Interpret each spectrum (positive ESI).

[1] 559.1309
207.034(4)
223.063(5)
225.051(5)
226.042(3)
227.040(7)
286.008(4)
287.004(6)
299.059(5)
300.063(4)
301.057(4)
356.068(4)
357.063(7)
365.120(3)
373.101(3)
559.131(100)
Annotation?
Likely siloxane background ion. A better scan would help confirm this. Elutes at 9.0 min.

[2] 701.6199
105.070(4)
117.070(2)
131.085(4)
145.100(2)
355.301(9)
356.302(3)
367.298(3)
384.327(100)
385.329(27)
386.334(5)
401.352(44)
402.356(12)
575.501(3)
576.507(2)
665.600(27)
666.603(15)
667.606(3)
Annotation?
Best ion formula, uncertain: C44H81N2O4+. Class: Fatty Acyls. Elutes at 9.6 min.
Peak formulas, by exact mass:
  m/z 666.603 C44H78N2O2+•
  m/z 665.600 C44H77N2O2+
  m/z 401.352 C26H45N2O+
  m/z 384.327 C26H42NO+
  m/z 355.301 C25H39O+
  m/z 131.085 C10H11+
Ranked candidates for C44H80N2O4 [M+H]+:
  CCCCCCC(O)CCCCCCCCCCC(=O)NCc1cccc(CNC(=O)CCCCCCCCCCC(O)CCCCCC)c1 (28%)
  CCCCCCC(O)CCCCCCCCCCC(=O)NCc1ccc(CNC(=O)CCCCCCCCCCC(O)CCCCCC)cc1 (17%)
  CCCCCCCC(O)CCCCCCCCCC(=O)NCc1cccc(CNC(=O)CCCCCCCCCC(O)CCCCCCC)c1 (3%)
  none of these (52%)

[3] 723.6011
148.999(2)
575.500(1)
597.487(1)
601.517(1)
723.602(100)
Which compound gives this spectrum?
Best ion formula, uncertain: C46H79N2O4+. A better scan would help confirm this. Elutes at 9.6 min.
Peak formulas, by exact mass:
  m/z 723.602 C46H79N2O4+ (precursor)
  m/z 601.517 C39H69O4+
  m/z 597.487 C39H65O4+
  m/z 575.500 C37H67O4+

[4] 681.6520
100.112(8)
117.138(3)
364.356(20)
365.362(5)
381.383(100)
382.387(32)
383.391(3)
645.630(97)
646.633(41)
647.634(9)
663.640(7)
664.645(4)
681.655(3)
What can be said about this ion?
[M+H]+ of C42H84N2O4; a weak lead is CCCCCCC(O)CCCCCCCCCCC(=O)NCCCCCCNC(=O)CCCCCCCCCCC(O)CCCCCC or something close to it. Class: Fatty Acyls. Elutes at 9.6 min.
Peak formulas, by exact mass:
  m/z 681.655 C42H85N2O4+ (precursor)
  m/z 663.640 C42H83N2O3+
  m/z 645.630 C42H81N2O2+
  m/z 381.383 C24H49N2O+
  m/z 364.356 C24H46NO+
  m/z 100.112 C6H14N+
Ranked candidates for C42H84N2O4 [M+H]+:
  CCCCCCC(O)CCCCCCCCCCC(=O)NCCCCCCNC(=O)CCCCCCCCCCC(O)CCCCCC (51%)
  CCCCCCCCC(O)CCCCCCCCC(=O)NCCCCCCNC(=O)CCCCCCCCC(O)CCCCCCCC (4%)
  none of these (45%)

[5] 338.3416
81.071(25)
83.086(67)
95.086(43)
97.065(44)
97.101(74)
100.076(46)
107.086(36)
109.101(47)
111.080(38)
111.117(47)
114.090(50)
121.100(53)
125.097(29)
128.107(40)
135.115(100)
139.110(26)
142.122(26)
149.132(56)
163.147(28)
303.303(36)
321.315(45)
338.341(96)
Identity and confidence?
Ion formula C22H44NO+; adduct and structure open. Class: Fatty Acyls. Elutes at 9.7 min.
Peak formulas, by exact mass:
  m/z 338.341 C22H44NO+ (precursor)
  m/z 321.315 C22H41O+
  m/z 303.303 C22H39+
  m/z 163.147 C12H19+
  m/z 149.132 C11H17+
  m/z 142.122 C8H16NO+
  m/z 128.107 C7H14NO+
  m/z 125.097 C8H13O+
  m/z 121.100 C9H13+
  m/z 111.117 C8H15+
  m/z 111.080 C7H11O+
  m/z 109.101 C8H13+
  m/z 107.086 C8H11+
  m/z 100.076 C5H10NO+
  m/z 97.101 C7H13+
  m/z 97.065 C6H9O+
  m/z 95.086 C7H11+

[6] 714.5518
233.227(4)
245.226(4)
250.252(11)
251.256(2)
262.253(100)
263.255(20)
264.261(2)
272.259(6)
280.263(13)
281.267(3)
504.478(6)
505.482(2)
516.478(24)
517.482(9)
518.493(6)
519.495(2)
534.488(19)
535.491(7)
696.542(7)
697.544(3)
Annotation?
A weak lead: HexCer 34:2;O3, C40H75NO9, [M+H]+. Elutes at 9.9 min.
Peak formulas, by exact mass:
  m/z 696.542 C40H74NO8+
  m/z 534.488 C34H64NO3+
  m/z 518.493 C34H64NO2+
  m/z 516.478 C34H62NO2+
  m/z 504.478 C33H62NO2+
  m/z 280.263 C18H34NO+
  m/z 272.259 C16H34NO2+
  m/z 262.253 C18H32N+
  m/z 250.252 C17H32N+

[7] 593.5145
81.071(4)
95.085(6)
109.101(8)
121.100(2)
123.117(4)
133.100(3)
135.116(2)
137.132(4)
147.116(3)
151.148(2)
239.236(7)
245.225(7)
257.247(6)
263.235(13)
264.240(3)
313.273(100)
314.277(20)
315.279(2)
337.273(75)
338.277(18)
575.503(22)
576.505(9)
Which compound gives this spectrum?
Best ion formula, uncertain: C37H69O5+. Elutes at 10.6 min.
Peak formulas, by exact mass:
  m/z 575.503 C37H67O4+
  m/z 337.273 C21H37O3+
  m/z 313.273 C19H37O3+
  m/z 263.235 C18H31O+
  m/z 257.247 C16H33O2+
  m/z 245.225 C18H29+
  m/z 239.236 C16H31O+
  m/z 137.132 C10H17+
  m/z 123.117 C9H15+
  m/z 109.101 C8H13+
  m/z 95.085 C7H11+

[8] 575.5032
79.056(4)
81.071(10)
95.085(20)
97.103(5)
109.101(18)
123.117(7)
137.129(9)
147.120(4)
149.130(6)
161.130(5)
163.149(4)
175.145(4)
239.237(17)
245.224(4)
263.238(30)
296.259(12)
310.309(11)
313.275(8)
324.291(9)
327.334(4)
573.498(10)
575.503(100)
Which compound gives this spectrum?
Best ion formula, uncertain: C37H67O4+. A better scan would help confirm this. Elutes at 10.6 min.
Peak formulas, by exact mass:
  m/z 313.275 C19H37O3+
  m/z 263.238 C18H31O+
  m/z 239.237 C16H31O+
  m/z 123.117 C9H15+
  m/z 109.101 C8H13+
  m/z 95.085 C7H11+
  m/z 81.071 C6H9+

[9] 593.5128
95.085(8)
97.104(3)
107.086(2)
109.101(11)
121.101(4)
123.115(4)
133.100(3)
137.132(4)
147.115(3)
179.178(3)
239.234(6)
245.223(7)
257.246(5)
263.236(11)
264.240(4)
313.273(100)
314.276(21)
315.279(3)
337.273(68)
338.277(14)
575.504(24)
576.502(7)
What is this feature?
Best ion formula, uncertain: C37H69O5+. Elutes at 11.1 min.
Peak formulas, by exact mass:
  m/z 575.504 C37H67O4+
  m/z 337.273 C21H37O3+
  m/z 313.273 C19H37O3+
  m/z 263.236 C18H31O+
  m/z 257.246 C16H33O2+
  m/z 137.132 C10H17+
  m/z 109.101 C8H13+
  m/z 95.085 C7H11+

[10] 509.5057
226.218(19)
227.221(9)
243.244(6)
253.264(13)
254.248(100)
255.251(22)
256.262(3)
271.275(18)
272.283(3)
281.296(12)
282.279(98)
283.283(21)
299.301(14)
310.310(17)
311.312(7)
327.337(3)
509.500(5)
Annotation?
[M+H]+ of C32H64N2O2; a weak lead is N-[2-(tetradecanoylamino)ethyl]hexadecanamide, CCCCCCCCCCCCCCCC(=O)NCCNC(=O)CCCCCCCCCCCCC or something close to it. Class: Fatty Acyls. Elutes at 11.2 min.
Peak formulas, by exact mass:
  m/z 509.500 C32H65N2O2+ (precursor)
  m/z 310.310 C20H40NO+
  m/z 282.279 C18H36NO+
  m/z 281.296 C18H37N2+
  m/z 271.275 C16H35N2O+
  m/z 254.248 C16H32NO+
  m/z 253.264 C16H33N2+
Ranked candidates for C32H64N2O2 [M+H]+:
  N-[2-(tetradecanoylamino)ethyl]hexadecanamide, CCCCCCCCCCCCCCCC(=O)NCCNC(=O)CCCCCCCCCCCCC (50%)
  none of these (50%)

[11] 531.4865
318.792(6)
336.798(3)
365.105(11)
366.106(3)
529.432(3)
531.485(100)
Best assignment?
Ion formula C32H64N2NaO2+; adduct and structure open. Another ion of the same compound would help confirm this. Elutes at 11.2 min.

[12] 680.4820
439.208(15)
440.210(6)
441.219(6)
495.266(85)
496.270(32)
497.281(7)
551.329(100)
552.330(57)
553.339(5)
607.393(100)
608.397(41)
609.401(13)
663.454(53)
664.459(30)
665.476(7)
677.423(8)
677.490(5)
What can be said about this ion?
[M+NH4]+ of C42H63O4P, probably Tris(2,4-di-tert-butylphenyl)phosphate, CC(C)(C)c1ccc(OP(=O)(Oc2ccc(C(C)(C)C)cc2C(C)(C)C)Oc2ccc(C(C)(C)C)cc2C(C)(C)C)c(C(C)(C)C)c1. Class: Organic phosphoric acids and derivatives. Elutes at 11.8 min.
Peak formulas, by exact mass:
  m/z 664.459 C42H65O4P+•
  m/z 663.454 C42H64O4P+
  m/z 607.393 C38H56O4P+
  m/z 551.329 C34H48O4P+
  m/z 497.281 C30H42O4P+
  m/z 495.266 C30H40O4P+
  m/z 441.219 C26H34O4P+
Ranked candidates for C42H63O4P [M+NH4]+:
  Tris(2,4-di-tert-butylphenyl)phosphate, CC(C)(C)c1ccc(OP(=O)(Oc2ccc(C(C)(C)C)cc2C(C)(C)C)Oc2ccc(C(C)(C)C)cc2C(C)(C)C)c(C(C)(C)C)c1 (80%)
  none of these (20%)

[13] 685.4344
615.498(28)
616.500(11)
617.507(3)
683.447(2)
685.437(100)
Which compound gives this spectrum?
Best ion formula, uncertain: C42H63NaO4P+. Another ion of the same compound would help confirm this. Elutes at 12.0 min.

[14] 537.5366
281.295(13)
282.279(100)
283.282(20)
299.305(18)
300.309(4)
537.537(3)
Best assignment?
[M+H]+ of C34H68N2O2; a weak lead is N-[2-(hexadecanoylamino)ethyl]hexadecanamide, CCCCCCCCCCCCCCCC(=O)NCCNC(=O)CCCCCCCCCCCCCCC or something close to it. Class: Fatty Acyls. Elutes at 12.0 min.
Peak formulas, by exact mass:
  m/z 537.537 C34H69N2O2+ (precursor)
  m/z 299.305 C18H39N2O+
  m/z 282.279 C18H36NO+
  m/z 281.295 C18H37N2+
Ranked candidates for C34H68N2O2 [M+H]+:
  N-[2-(hexadecanoylamino)ethyl]hexadecanamide, CCCCCCCCCCCCCCCC(=O)NCCNC(=O)CCCCCCCCCCCCCCC (68%)
  none of these (32%)

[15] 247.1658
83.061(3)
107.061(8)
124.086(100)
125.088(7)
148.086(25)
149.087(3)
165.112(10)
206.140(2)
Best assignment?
Best ion formula, uncertain: C12H19N6+. Elutes at 13.2 min.
Peak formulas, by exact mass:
  m/z 165.112 C8H13N4+
  m/z 148.086 C8H10N3+
  m/z 124.086 C6H10N3+
  m/z 107.061 C6H7N2+

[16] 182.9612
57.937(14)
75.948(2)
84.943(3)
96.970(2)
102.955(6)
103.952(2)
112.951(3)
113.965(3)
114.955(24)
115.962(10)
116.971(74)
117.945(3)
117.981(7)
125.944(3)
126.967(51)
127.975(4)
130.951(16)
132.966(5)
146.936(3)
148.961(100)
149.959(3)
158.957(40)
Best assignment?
Likely inorganic or metal-containing ion. Elutes at 13.2 min.

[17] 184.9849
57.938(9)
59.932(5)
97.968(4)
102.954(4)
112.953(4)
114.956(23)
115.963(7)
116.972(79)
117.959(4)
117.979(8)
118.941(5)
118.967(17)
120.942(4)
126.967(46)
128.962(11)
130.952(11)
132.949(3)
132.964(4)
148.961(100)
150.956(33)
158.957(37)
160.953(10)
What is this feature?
Likely inorganic or metal-containing ion. Elutes at 13.2 min.

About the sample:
Source given for the study: food metagenome
MS platform: maXis
This injection: extract: ethanol-water; method: C18 reverse phase, positive ESI, maXis Impact HD; material: food
Title: GFOP - Food - Plate1-26;28
Tags: Food, Global FoodOmics, GFOP, Beverage
